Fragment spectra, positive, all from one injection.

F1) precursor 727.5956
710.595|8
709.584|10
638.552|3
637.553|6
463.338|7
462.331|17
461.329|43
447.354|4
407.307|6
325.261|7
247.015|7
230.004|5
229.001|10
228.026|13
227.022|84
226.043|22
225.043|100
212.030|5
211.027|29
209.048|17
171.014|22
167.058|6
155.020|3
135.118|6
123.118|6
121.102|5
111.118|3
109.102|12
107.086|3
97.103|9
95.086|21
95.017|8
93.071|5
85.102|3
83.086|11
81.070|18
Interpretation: Precursor loses H2O to 709.584. By mass alone: 109.102 C8H13+, 95.086 C7H11+, 83.086 C6H11+, 81.070 C6H9+. Formula: undetermined. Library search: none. Elutes at 6.1 min.

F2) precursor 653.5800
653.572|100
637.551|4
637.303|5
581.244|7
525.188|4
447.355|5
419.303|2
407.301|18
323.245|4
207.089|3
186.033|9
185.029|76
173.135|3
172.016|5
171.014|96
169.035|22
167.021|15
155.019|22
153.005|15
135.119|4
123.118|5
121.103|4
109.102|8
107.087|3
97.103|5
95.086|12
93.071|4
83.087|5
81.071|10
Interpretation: By mass alone: 109.102 C8H13+, 95.086 C7H11+, 81.071 C6H9+. Formula: undetermined. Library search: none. Elutes at 6.1 min.

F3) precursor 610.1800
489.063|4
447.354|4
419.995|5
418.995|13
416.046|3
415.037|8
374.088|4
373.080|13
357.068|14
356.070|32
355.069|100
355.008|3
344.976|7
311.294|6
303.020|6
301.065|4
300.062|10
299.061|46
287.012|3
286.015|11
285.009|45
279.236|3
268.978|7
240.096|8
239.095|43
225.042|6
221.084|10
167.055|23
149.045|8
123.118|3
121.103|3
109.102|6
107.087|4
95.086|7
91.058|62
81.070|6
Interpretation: Likely siloxane background ion. Elutes at 6.1 min.

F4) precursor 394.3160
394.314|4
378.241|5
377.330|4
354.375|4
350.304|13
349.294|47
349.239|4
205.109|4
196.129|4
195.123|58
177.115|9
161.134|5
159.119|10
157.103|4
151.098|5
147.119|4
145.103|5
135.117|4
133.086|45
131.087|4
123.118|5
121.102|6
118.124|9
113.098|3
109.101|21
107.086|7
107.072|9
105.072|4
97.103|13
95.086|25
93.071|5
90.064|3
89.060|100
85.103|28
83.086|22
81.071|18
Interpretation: C20H44NO6+; most likely C20H40O6 as [M+NH4]+. No structure assigned. Class: Carboxylic acids and derivatives. Elutes at 6.1 min.
Peaks:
- 394.314 precursor
- 349.294 C19H41O5+ (CH3NO lost)
- 195.123 C8H19O5+
- 135.117 C10H15+
- 133.086 C6H13O3+
- 109.101 C8H13+
- 107.086 C8H11+
- 95.086 C7H11+
- 89.060 C4H9O2+
- 83.086 C6H11+
- 81.071 C6H9+
Ranked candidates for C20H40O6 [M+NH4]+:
- CCCCCCCCCCCOCCOCCOCCOCCOC=O (in silico) (0.11)
- CCCCCCCCC=COCCOCCOCCOCCOCCO (in silico) (0.03)
- something else (0.86)

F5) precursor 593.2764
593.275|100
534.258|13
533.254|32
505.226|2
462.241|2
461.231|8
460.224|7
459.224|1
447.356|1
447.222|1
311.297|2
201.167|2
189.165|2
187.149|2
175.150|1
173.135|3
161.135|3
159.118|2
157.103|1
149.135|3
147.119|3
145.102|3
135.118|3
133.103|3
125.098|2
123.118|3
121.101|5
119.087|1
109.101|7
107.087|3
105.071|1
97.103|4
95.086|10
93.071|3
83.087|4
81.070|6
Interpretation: By mass alone: 159.118 C12H15+, 135.118 C10H15+, 121.101 C9H13+, 109.101 C8H13+, 95.086 C7H11+, 81.070 C6H9+. Formula: undetermined. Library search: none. Elutes at 6.0 min.

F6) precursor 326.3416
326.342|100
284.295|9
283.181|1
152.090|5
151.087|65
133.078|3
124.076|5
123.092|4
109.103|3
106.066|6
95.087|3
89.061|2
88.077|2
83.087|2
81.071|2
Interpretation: Tentative composition C21H44NO+. A better scan would help confirm this. Elutes at 6.1 min.

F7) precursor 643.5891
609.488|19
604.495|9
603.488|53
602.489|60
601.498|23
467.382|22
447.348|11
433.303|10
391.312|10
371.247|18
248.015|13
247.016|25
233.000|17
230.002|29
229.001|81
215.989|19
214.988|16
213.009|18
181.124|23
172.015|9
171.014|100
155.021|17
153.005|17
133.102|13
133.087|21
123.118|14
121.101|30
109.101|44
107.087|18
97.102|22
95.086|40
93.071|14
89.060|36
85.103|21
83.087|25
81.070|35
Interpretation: By mass alone: 133.102 C10H13+, 123.118 C9H15+, 121.101 C9H13+, 109.101 C8H13+, 95.086 C7H11+, 93.071 C7H9+, 89.060 C4H9O2+, 81.070 C6H9+. Formula: undetermined. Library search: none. Elutes at 6.1 min.

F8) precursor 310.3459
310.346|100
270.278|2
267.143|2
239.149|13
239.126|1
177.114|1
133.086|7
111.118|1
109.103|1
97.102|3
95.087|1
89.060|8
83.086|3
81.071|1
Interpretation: By mass alone: 97.102 C7H13+, 89.060 C4H9O2+, 83.086 C6H11+, 81.071 C6H9+. Formula: undetermined. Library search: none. Elutes at 6.1 min.

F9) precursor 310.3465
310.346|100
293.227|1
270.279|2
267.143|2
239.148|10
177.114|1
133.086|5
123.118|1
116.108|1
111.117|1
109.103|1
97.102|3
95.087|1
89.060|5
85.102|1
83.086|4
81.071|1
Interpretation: By mass alone: 111.117 C8H15+, 97.102 C7H13+, 89.060 C4H9O2+, 83.086 C6H11+. Formula: undetermined. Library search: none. Elutes at 6.0 min.

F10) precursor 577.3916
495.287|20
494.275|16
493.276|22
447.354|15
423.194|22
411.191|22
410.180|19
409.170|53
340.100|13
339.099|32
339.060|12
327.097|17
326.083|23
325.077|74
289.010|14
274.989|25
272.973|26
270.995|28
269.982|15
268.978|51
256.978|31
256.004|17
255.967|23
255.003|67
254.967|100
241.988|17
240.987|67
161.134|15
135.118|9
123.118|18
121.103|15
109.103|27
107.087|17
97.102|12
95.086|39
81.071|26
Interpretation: By mass alone: 135.118 C10H15+, 97.102 C7H13+, 95.086 C7H11+. Formula: undetermined. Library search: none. Elutes at 6.1 min.

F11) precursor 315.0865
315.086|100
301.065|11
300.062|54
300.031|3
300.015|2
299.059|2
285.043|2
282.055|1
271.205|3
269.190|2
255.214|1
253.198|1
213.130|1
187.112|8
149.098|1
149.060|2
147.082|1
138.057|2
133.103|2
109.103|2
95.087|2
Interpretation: Ranked ion formulas (unconfirmed): C17H15O6+ (33% of fragment height). Top candidate: [M+H]+ of C17H14O6. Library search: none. Elutes at 6.1 min.

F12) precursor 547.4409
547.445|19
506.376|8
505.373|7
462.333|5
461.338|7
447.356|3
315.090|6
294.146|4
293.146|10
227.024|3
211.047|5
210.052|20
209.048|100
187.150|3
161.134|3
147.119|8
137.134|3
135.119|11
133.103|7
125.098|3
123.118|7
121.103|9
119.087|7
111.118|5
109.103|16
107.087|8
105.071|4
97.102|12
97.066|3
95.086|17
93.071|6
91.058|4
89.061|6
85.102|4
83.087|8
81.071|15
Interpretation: By mass alone: 97.102 C7H13+, 95.086 C7H11+, 93.071 C7H9+, 89.061 C4H9O2+. Formula: undetermined. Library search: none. Elutes at 6.1 min.

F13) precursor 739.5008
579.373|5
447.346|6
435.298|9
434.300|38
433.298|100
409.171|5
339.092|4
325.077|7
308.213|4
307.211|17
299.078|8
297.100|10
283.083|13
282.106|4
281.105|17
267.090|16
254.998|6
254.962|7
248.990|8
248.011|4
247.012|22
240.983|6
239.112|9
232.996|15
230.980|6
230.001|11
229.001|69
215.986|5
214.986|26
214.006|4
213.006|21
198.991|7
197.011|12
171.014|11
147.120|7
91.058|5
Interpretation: Ranked ion formulas (unconfirmed): C40H72N2O8P+ (97% of fragment height). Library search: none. Elutes at 6.0 min.

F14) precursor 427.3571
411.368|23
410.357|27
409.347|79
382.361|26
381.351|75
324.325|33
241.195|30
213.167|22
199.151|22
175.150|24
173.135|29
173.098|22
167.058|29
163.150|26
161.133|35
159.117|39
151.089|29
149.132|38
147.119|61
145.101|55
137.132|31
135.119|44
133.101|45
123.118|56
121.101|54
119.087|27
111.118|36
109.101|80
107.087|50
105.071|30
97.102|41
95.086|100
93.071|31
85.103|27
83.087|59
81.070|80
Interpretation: Precursor loses H2O to 409.347, CH2O2 to 381.351. Ranked ion formulas (unconfirmed): C29H47O2+ (67% of fragment height). If C29H47O2+: fragments: 409.347 C29H45O+, 381.351 C28H45+, 241.195 C18H25+, 161.133 C12H17+, 159.117 C12H15+, 149.132 C11H17+, 145.101 C11H13+, 137.132 C10H17+, 133.101 C10H13+, 121.101 C9H13+, 109.101 C8H13+, 97.102 C7H13+, 95.086 C7H11+, 81.070 C6H9+. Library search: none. Elutes at 6.1 min.

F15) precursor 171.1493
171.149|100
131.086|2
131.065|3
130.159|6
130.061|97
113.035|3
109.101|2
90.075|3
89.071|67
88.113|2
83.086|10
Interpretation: C9H19N2O+; most likely C9H18N2O as [M+H]+. No structure assigned. Elutes at 6.0 min.

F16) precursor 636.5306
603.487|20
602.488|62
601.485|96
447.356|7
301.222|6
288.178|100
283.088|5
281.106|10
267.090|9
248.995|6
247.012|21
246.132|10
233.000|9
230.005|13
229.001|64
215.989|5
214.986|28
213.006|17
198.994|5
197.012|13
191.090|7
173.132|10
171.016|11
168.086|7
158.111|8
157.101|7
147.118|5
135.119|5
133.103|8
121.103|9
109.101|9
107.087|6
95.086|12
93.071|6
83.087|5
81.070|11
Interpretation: By mass alone: 173.132 C13H17+, 157.101 C12H13+, 109.101 C8H13+, 95.086 C7H11+, 81.070 C6H9+. Formula: undetermined. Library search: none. Elutes at 6.0 min.

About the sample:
Source given for the study: Homo sapiens
MS platform: Q Exactive
Study design: Soil collected beneath the left hip of two human corpses in a forensic decomposition study was sampled at multiple time points after placement. The design follows soil metabolite changes over days of decomposition, including before and after rupture.
Preparation in this study: Soil swab extracts analysed by LC-MS/MS on a Q Exactive; injection blanks and an extraction blank included.
Time: 6 days since placement
Setting: pine forest
Health: post rupture
Material: soil beneath corpse left hip
Treatment: corpse decomposition
Project: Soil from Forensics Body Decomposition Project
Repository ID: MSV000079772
